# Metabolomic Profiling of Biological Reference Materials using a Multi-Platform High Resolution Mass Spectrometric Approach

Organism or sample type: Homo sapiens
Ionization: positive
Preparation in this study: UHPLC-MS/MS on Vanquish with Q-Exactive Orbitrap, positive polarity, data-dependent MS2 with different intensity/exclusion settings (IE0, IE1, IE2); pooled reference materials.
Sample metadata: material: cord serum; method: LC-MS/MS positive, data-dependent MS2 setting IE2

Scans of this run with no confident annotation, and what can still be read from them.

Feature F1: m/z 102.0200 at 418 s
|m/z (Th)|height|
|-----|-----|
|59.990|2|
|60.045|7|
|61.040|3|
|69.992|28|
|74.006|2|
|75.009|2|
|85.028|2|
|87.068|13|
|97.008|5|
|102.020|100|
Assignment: No annotation.

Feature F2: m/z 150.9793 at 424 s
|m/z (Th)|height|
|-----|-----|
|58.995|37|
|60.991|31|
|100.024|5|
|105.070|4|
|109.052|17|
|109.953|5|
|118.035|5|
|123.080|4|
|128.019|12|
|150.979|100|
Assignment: No confident match or formula.

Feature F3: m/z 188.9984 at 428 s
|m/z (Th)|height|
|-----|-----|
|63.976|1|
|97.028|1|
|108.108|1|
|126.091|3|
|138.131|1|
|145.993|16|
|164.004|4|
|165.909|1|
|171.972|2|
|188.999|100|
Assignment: Mass differences fit NH3 to 171.972, HNCO to 145.993.

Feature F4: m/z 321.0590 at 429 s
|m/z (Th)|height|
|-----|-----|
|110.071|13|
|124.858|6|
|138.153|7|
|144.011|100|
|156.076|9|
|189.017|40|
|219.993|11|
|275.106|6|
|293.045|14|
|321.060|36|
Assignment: Mass differences fit C5H8O4 to 189.017. Fragments with one fitting formula: 156.076 C6H10N3O2+, 110.071 C5H8N3+.

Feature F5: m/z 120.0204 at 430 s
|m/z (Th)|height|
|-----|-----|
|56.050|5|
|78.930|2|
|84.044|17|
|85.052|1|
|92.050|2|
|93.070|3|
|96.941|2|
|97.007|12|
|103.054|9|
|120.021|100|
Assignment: Mass differences fit HCl to 84.044. Fragments with one fitting formula: 84.044 C4H6NO+, 56.050 C3H6N+.

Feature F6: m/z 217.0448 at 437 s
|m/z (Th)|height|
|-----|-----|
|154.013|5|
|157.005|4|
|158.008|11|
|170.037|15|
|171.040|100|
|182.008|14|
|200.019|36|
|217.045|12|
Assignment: The ion is C9H11ClNO3+. The selected precursor is its M+1 isotope peak.

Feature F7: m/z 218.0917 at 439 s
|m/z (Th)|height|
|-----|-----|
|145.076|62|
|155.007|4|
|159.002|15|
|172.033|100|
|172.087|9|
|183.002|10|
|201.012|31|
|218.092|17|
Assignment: Fragments with one fitting formula: 172.087 C10H10N3+, 145.076 C9H9N2+.

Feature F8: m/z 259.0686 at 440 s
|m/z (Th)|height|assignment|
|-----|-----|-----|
|88.039|4|C3H6NO2+|
|108.056|19||
|186.052|34|C9H9NNaO2+|
|214.047|5|C10H9NNaO3+|
|242.042|100|C11H9NNaO4+|
|242.067|3||
|259.068|40|C11H12N2NaO4+ (precursor)|
Assignment: C11H12N2NaO4+; most likely C11H12N2O4 as [M+Na]+. No structure assigned. Confidence 0.73.
Ranked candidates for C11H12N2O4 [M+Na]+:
- 0.05 2-amino-3-(5,6-dihydroxy-1H-indol-3-yl)propanoic acid, NC(Cc1c[nH]c2cc(O)c(O)cc12)C(=O)O
- 0.04 2-amino-3-(4,5-dihydroxy-1H-indol-3-yl)propanoic acid, NC(Cc1c[nH]c2ccc(O)c(O)c12)C(=O)O
- 0.04 2-amino-3-(6,7-dihydroxy-1H-indol-3-yl)propanoic acid, NC(Cc1c[nH]c2c(O)c(O)ccc12)C(=O)O
- 0.87 something else

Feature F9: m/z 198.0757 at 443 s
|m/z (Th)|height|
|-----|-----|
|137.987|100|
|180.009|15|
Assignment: Ion formula probably C9H12NO4+. Some main peaks are unassigned, so the spectrum may be mixed.

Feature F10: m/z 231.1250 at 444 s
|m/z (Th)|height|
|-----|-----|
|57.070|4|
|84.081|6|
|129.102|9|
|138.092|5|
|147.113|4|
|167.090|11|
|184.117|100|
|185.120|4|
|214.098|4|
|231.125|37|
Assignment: Fragments with one fitting formula: 129.102 C6H13N2O+, 84.081 C5H10N+.

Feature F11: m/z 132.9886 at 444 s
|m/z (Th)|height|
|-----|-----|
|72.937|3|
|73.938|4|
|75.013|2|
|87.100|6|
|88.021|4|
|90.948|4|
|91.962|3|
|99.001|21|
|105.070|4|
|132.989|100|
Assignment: C3H5N2S2+; most likely C3H4N2S2 as [M+H]+. No structure assigned.

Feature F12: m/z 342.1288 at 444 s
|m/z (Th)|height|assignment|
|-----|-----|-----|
|70.065|10|C4H8N+|
|116.070|100|C5H10NO2+|
|181.061|9|C8H9N2O3+|
|195.049|5|C6H11O7+|
|196.059|4||
|199.070|8|C8H11N2O4+|
|215.149|3||
|227.066|4|C9H11N2O5+|
Assignment: C14H20N3O7+; most likely C14H19N3O7 as [M+H]+. No structure assigned. Confidence 0.88.
Ranked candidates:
- 0.21 O=C(O)CC(NC(=O)C1CCC(=O)N1)C(=O)N1CCCC1C(=O)O as [M+H]+ (in silico)
- 0.03 Glu-Asp-Pro, NC(CCC(=O)O)C(=O)NC(CC(=O)O)C(=O)N1CCCC1C(=O)O as [M+H-H2O]+
- 0.76 something else

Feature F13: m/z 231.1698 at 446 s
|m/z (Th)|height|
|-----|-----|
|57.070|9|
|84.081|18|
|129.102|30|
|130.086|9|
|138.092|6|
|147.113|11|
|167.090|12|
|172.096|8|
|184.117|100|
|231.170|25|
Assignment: C11H23N2O3+; most likely C11H22N2O3 as [M+H]+. No structure assigned.

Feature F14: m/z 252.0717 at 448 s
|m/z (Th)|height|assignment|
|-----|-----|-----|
|59.039|1||
|126.848|2||
|136.062|14|C5H6N5+|
|144.961|3||
|162.077|17|C7H8N5+|
|188.056|5|C8H6N5O+|
|192.052|8|C7H6N5O2+|
|206.066|11|C8H8N5O2+|
|234.062|10|C9H8N5O3+|
|252.072|100|C9H10N5O4+ (precursor)|
Assignment: Tentatively 2-(9H-purin-6-ylamino)butanedioic acid, O=C(O)CC(Nc1ncnc2[nH]cnc12)C(=O)O (C9H9N5O4, [M+H]+). Class: Carboxylic acids and derivatives. Confidence 0.52.
Ranked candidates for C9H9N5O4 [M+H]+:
- 0.52 2-(9H-purin-6-ylamino)butanedioic acid, O=C(O)CC(Nc1ncnc2[nH]cnc12)C(=O)O
- 0.48 something else

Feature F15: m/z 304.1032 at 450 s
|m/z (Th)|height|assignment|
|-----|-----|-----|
|52.048|5||
|109.080|7||
|161.071|12|C9H9N2O+|
|188.082|27|C10H10N3O+|
|214.061|100|C11H8N3O2+|
|215.093|12|C11H11N4O+|
|219.801|6||
|226.893|8||
|241.072|49|C12H9N4O2+|
|287.076|67|C13H11N4O4+|
Assignment: Ion formula probably C13H14N5O4+. Confidence 0.75.

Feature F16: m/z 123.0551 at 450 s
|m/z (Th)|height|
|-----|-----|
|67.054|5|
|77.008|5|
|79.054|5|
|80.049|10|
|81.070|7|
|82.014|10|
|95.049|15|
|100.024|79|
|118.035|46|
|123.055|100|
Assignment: Ion formula probably C6H7N2O+.

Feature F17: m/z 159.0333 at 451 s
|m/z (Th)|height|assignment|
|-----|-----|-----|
|55.935|17||
|75.001|5||
|116.028|100|C3H6N3S+|
|128.951|14||
|131.118|7||
|135.945|8||
|142.007|13|C4H4N3OS+|
|146.961|14||
|153.956|9||
|159.033|18|C4H7N4OS+ (precursor)|
Assignment: Tentatively (5-methyl-1,3,4-thiadiazol-2-yl)urea, Cc1nnc(NC(N)=O)s1 (C4H6N4OS, [M+H]+). Class: Azoles. Confidence 0.52.
Ranked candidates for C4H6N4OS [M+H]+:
- 0.52 (5-methyl-1,3,4-thiadiazol-2-yl)urea, Cc1nnc(NC(N)=O)s1
- 0.48 something else

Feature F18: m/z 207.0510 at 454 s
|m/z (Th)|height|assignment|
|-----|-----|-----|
|100.061|3||
|106.065|2||
|118.005|2||
|119.060|3|C7H7N2+|
|134.060|11||
|148.016|2||
|161.071|6||
|164.045|11|C7H6N3O2+|
|180.040|19|C7H6N3O3+|
|207.051|100|C8H7N4O3+ (precursor)|
Assignment: Ion formula probably C8H7N4O3+. Confidence 0.51.

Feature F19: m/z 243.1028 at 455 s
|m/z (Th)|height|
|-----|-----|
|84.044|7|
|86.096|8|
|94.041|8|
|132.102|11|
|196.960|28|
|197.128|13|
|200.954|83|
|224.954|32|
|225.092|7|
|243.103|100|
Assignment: Fragments with one fitting formula: 132.102 C6H14NO2+, 86.096 C5H12N+.

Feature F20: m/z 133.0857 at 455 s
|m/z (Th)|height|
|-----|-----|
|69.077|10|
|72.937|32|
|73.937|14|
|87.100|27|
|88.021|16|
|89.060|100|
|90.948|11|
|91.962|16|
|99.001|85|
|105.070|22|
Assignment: C6H13O3+; most likely C6H12O3 as [M+H]+. No structure assigned.

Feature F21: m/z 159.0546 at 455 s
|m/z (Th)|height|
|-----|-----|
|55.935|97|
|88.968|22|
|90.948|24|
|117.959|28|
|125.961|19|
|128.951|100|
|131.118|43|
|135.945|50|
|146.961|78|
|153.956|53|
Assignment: Likely inorganic or metal-containing ion. Confidence 0.80.

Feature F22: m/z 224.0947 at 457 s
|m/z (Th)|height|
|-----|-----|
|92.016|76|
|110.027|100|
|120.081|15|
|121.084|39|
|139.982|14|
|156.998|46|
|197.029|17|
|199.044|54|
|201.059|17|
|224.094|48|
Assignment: Fragments with one fitting formula: 120.081 C8H10N+.

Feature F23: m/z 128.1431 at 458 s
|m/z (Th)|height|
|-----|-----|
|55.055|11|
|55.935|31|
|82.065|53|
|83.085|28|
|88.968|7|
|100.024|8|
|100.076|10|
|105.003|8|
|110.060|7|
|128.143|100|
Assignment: The ion is C8H18N+.

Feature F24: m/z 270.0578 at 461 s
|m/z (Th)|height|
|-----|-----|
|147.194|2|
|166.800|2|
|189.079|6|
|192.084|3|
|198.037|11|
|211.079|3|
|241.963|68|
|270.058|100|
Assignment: Ion formula probably C9H13NNaO7+. This ion alone may not settle the call.

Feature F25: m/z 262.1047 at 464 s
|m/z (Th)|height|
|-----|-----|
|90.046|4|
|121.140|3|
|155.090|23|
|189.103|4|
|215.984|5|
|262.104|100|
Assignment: The ion is C12H17NNaO4+. This ion alone may not settle the call.

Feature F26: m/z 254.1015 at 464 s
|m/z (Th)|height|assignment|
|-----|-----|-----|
|119.049|11|C8H7O+|
|120.081|99|C8H10N+|
|136.076|100|C8H10NO+|
|165.055|51|C9H9O3+|
|190.023|37||
|207.974|10||
|208.096|81|C11H14NO3+|
|213.061|13||
|236.028|12||
|254.101|29|C12H16NO5+ (precursor)|
Assignment: Tentatively N-Lactoyl-tyrosine (N-Lac-Tyr), CC(O)C(=O)NC(Cc1ccc(O)cc1)C(=O)O (C12H15NO5, [M+H]+). Class: Carboxylic acids and derivatives. Confidence 0.51.
Ranked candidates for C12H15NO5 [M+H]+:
- 0.51 N-Lactoyl-tyrosine (N-Lac-Tyr), CC(O)C(=O)NC(Cc1ccc(O)cc1)C(=O)O
- 0.04 3-hydroxypropionyl tyrosine, O=C(CCO)NC(Cc1ccc(O)cc1)C(=O)O
- 0.45 something else

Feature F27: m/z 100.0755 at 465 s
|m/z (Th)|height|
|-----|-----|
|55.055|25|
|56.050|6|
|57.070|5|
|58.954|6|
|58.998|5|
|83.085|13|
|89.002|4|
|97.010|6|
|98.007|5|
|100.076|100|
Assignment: The ion is C5H10NO+.

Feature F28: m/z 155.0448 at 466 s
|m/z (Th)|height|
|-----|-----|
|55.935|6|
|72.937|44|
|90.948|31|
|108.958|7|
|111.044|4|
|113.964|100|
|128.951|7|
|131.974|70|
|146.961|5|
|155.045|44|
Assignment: Ion formula probably C6H7N2O3+. This ion alone may not settle the call. Some main peaks are unassigned, so the spectrum may be mixed.

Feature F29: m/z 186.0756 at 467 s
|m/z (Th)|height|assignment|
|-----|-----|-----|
|85.028|23|C4H5O2+|
|98.060|43|C5H8NO+|
|102.055|17|C4H8NO2+|
|113.963|12||
|114.055|21|C5H8NO2+|
|126.055|38|C6H8NO2+|
|140.071|51|C7H10NO2+|
|144.065|35|C6H10NO3+|
|158.955|62||
|186.076|100|C8H12NO4+ (precursor)|
Assignment: The ion is C8H12NO4+. Class: Carboxylic acids and derivatives. Confidence 0.99.
Ranked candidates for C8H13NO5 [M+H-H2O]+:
- 0.16 3-hydroxy-2-(3-oxobutanoylamino)butanoic acid, CC(=O)CC(=O)NC(C(=O)O)C(C)O
- 0.08 2-(diacetylamino)-3-hydroxybutanoic acid, CC(=O)N(C(C)=O)C(C(=O)O)C(C)O
- 0.04 4-hydroxy-2-(3-oxobutanoylamino)butanoic acid, CC(=O)CC(=O)NC(CCO)C(=O)O (in silico)
- 0.72 something else

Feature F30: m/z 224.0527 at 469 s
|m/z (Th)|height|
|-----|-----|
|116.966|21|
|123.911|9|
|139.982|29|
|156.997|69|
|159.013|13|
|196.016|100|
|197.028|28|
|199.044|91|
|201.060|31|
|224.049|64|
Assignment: C8H11NNaO5+; most likely C8H11NO5 as [M+Na]+. No structure assigned. This ion alone may not settle the call. Confidence 0.80.
